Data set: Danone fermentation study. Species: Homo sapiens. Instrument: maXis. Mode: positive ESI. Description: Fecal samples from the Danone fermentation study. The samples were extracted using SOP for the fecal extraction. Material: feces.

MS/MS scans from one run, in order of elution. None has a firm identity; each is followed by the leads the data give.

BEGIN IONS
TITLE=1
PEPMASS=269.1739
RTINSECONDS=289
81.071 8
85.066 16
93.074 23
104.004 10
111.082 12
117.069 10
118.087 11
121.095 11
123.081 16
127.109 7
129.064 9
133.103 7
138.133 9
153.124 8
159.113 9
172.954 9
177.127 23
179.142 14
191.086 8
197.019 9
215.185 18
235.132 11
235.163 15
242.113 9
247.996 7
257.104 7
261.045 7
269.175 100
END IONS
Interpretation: Best ion formula, uncertain: C15H25O4+. The call may need more than this one scan.

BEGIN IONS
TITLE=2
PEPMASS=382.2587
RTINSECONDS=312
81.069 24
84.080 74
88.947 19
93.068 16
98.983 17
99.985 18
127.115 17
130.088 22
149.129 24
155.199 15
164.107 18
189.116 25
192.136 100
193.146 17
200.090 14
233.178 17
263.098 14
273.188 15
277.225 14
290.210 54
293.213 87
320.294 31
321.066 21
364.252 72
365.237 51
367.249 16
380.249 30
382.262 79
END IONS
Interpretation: The ion is C21H36NO5+.

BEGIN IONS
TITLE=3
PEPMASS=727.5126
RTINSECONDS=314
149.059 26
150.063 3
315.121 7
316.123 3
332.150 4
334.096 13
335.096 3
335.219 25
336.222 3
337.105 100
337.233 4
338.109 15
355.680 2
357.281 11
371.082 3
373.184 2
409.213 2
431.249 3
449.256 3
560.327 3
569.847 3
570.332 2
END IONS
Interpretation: Best ion formula, uncertain: C42H72NaO8+. Estimated probability 0.55.
Peak formulas, by exact mass: 149.059: C9H9O2+; 315.121: C16H20NaO5+; 335.219: C18H32NaO4+; 357.281: C24H37O2+

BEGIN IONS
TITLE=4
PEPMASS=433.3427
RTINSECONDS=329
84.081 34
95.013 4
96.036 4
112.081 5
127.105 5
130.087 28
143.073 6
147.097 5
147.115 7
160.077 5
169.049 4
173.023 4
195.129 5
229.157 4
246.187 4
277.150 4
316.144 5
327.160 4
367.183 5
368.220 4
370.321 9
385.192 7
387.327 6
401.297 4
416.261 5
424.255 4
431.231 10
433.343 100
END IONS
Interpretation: A weak lead: FA 20:4 amide of lysine, C26H44N2O3, [M+H]+.

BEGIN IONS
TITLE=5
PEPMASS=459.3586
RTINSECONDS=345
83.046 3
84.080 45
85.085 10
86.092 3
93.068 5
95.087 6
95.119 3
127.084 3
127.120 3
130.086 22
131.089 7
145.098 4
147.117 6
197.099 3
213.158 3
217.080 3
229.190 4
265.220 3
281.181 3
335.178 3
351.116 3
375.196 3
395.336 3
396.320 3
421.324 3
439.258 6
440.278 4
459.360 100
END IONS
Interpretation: Ion C28H47N2O3+, likely [M+H]+ of C28H46N2O3; structure open. Estimated probability 0.83.
Peak formulas, by exact mass: 84.080: C5H10N+; 130.086: C6H12NO2+; 145.098: C6H13N2O2+; 147.117: C11H15+; 459.360: C28H47N2O3+ precursor

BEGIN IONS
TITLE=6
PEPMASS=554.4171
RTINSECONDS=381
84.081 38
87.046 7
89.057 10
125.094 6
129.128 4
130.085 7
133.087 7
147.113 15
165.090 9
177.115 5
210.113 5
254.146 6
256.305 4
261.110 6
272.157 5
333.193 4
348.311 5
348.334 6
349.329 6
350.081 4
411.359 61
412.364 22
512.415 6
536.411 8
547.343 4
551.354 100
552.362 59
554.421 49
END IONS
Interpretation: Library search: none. No formula scored well. By mass alone: 147.113 C6H15N2O2+, 133.087 C6H13O3+, 84.081 C5H10N+. Commonly read as 84.081 (lysine or pipecolate immonium), though other structures fit.

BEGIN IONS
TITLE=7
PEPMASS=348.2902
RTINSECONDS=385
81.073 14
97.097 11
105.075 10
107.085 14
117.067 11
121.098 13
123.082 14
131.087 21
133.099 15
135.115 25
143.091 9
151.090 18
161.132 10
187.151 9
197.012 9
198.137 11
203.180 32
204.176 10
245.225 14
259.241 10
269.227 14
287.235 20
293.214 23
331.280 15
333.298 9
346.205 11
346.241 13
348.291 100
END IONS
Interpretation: The ion is C22H38NO2+.

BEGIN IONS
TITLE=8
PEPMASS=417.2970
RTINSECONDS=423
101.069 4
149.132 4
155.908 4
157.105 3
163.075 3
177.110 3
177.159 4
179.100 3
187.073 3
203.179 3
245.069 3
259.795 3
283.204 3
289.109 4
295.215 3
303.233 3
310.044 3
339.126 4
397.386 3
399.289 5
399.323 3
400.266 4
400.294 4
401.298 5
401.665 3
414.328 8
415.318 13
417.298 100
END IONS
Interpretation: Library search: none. No formula scored well.
